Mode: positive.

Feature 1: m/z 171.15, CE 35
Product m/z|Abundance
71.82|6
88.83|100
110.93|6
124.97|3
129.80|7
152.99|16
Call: Ion formula probably C9H19N2O+. The call may need more than this one scan. Eluted at 46.5 min.

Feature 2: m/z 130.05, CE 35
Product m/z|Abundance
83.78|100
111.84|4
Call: Ion formula probably C5H8NO3+. The call may need more than this one scan. Eluted at 46.4 min.

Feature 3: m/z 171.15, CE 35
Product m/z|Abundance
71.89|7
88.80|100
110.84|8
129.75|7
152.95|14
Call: Ion formula probably C9H19N2O+. The call may need more than this one scan. Eluted at 46.3 min.

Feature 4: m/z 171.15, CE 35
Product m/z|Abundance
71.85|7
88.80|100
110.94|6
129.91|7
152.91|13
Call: Ion formula probably C9H19N2O+. The call may need more than this one scan. Eluted at 46.3 min.

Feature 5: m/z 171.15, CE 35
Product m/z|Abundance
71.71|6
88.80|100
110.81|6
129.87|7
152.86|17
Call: Ion formula probably C9H19N2O+. The call may need more than this one scan. Eluted at 46.5 min.

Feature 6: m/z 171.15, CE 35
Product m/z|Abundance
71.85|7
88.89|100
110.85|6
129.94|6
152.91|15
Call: Ion formula probably C9H19N2O+. The call may need more than this one scan. Eluted at 46.4 min.

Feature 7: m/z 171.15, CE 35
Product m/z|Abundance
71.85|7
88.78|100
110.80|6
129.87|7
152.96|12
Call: Ion formula probably C9H19N2O+. The call may need more than this one scan. Eluted at 46.2 min.

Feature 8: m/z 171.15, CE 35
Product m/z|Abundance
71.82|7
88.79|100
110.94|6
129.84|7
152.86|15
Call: Ion formula probably C9H19N2O+. The call may need more than this one scan. Eluted at 46.5 min.

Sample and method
Species named by the depositors: Solanum lycopersicum
MS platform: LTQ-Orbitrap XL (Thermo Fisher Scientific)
Sample metadata: organism: Solanum lycopersicum; tissue: fruit; dev stage: stage 1 fruit; isolate: KTP001
Study: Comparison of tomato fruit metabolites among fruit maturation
